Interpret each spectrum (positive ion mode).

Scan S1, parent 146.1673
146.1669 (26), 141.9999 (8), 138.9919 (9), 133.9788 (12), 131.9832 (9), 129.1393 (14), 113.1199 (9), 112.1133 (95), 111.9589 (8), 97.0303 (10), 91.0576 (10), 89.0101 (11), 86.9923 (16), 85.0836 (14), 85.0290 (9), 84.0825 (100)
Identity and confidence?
Small ions: 129.1393 C7H17N2+. Formula: undetermined. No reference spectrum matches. Eluted at 0.6 min.

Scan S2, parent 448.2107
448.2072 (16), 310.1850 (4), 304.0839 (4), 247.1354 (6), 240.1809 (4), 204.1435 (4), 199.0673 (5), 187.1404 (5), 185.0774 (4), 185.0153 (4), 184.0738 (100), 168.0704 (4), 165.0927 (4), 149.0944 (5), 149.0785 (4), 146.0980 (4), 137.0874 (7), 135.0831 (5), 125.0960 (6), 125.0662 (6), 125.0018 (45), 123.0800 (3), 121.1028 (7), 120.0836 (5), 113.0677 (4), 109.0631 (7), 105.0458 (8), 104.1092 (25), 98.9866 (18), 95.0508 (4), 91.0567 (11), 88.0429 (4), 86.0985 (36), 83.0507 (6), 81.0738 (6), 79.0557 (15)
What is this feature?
Small ions: 121.1028 C9H13+, 83.0507 C5H7O+, 79.0557 C6H7+. Formula: undetermined. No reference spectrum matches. Eluted at 2.4 min.

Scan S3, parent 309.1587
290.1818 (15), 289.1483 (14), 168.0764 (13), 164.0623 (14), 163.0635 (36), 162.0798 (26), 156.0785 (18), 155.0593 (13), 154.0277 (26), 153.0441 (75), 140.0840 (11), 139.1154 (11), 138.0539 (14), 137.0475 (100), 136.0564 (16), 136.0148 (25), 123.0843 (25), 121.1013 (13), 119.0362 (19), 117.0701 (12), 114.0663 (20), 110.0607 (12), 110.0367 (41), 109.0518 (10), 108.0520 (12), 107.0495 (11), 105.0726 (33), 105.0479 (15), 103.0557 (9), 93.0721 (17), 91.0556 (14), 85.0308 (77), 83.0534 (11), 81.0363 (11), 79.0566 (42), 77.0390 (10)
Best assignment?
Small ions: 117.0701 C9H9+, 77.0390 C6H5+. Formula: undetermined. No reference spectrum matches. Eluted at 2.4 min.

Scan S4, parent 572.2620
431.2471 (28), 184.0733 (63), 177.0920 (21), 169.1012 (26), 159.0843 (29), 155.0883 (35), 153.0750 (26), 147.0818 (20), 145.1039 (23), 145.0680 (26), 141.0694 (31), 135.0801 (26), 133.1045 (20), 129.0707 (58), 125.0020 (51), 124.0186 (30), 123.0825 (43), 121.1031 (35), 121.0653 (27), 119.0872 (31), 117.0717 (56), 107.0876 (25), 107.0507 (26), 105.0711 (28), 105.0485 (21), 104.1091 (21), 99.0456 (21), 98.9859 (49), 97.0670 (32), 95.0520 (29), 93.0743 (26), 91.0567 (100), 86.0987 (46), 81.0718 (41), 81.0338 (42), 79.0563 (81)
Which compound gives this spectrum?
Small ions: 129.0707 C10H9+, 99.0456 C5H7O2+. Formula: undetermined. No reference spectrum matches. Eluted at 2.5 min.

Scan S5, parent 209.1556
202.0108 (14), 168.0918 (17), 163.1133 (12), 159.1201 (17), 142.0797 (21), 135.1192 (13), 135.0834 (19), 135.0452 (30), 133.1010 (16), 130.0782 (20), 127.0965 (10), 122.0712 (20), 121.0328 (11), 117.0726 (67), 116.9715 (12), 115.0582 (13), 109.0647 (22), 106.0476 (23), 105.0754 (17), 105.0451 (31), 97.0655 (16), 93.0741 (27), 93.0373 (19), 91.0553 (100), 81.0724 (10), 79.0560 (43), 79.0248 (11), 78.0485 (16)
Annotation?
Best ion formula, uncertain: C13H21O2+. Some main peaks are unassigned, so the spectrum may be mixed. Eluted at 2.7 min.

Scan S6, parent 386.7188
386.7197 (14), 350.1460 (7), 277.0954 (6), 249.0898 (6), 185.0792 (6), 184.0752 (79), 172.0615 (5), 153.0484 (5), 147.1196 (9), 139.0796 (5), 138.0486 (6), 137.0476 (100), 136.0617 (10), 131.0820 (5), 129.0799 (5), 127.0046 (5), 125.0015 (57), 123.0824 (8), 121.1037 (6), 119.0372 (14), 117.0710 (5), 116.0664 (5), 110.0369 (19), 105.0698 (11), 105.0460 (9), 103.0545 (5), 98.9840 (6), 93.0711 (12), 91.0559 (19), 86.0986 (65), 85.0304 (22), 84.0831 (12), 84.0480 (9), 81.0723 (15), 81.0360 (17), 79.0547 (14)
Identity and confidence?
Small ions: 117.0710 C9H9+, 93.0711 C7H9+, 79.0547 C6H7+. Formula: undetermined. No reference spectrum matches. Eluted at 2.9 min.

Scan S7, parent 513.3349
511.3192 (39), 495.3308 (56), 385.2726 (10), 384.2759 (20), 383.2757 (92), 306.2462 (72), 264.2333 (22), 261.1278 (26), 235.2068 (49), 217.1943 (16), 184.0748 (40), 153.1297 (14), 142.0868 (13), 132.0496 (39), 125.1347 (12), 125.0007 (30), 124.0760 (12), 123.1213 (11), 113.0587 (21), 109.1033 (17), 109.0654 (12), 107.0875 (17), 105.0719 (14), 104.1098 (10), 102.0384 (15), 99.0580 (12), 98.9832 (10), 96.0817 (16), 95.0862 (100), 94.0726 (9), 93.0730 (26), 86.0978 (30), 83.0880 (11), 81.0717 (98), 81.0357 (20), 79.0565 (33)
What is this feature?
Small ions: 96.0817 C6H10N+, 95.0862 C7H11+, 86.0978 C5H12N+. Formula: undetermined. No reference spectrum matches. Eluted at 3.5 min.

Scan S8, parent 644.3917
644.3896 (21, precursor), 585.3029 (7), 505.3827 (11), 504.3766 (27), 503.3730 (63, C29H52NaO5+), 461.3213 (17), 341.3063 (5, C21H41O3+), 318.1253 (4), 310.3174 (18), 295.1228 (4), 249.2571 (5), 237.1117 (5), 206.1189 (4), 185.0815 (10), 184.0741 (100), 163.0774 (6), 155.0115 (7), 146.9846 (10, C4H4O4P+), 135.0704 (5), 125.0032 (45), 121.0669 (14), 117.0705 (6, C9H9+), 109.1036 (7), 107.0511 (9), 105.0702 (10, C8H9+), 104.1084 (9, C5H14NO+), 98.9855 (10), 98.0683 (6), 95.0515 (6), 91.0558 (15, C7H7+), 86.0981 (35, C5H12N+), 83.0878 (11), 82.0403 (5), 81.0720 (9), 81.0349 (90, C5H5O+), 79.0585 (17)
Which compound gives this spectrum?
Best ion formula, uncertain: C31H60NNaO9P+. This ion alone may not settle the call. Eluted at 4.1 min.

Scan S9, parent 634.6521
634.6506 (26, precursor), 632.6342 (5), 631.4742 (4), 631.3990 (5), 618.6261 (4), 617.6411 (4), 616.6423 (19, C42H82NO+ (loss of H2O)), 369.3919 (6), 368.3871 (39, C24H50NO+), 367.3786 (5), 294.3171 (4), 286.3091 (5, C18H40NO+), 285.2981 (10), 284.2985 (6), 269.3030 (14), 268.3004 (100, C18H38N+), 267.2876 (19), 266.2854 (100, C18H36N+), 265.2737 (11), 264.2715 (75), 252.2707 (8, C17H34N+), 184.0741 (23), 171.1142 (4), 146.0672 (4), 109.1005 (5, C8H13+), 108.8477 (4), 108.0880 (3), 97.1044 (8), 95.0884 (7), 93.0709 (4, C7H9+), 86.0992 (8), 84.0886 (7), 83.0874 (14), 82.0754 (8), 82.0643 (8, C5H8N+), 81.0739 (5)
What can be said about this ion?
A weak lead: Cer 42:0;O2, C42H85NO3, [M+H-H2O]+. Eluted at 7.9 min.

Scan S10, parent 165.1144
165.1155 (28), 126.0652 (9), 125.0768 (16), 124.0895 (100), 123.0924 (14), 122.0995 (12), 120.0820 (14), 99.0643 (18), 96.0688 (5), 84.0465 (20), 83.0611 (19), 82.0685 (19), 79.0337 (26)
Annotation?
Best ion formula, uncertain: C8H13N4+. A better scan would help confirm this. Some main peaks are unassigned, so the spectrum may be mixed. Eluted at 8.6 min.

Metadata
Species: Mus musculus
Mass spectrometer: maXis
Material: heart tissue
Health: acute Trypanosoma cruzi infection (Chagas disease)
Title: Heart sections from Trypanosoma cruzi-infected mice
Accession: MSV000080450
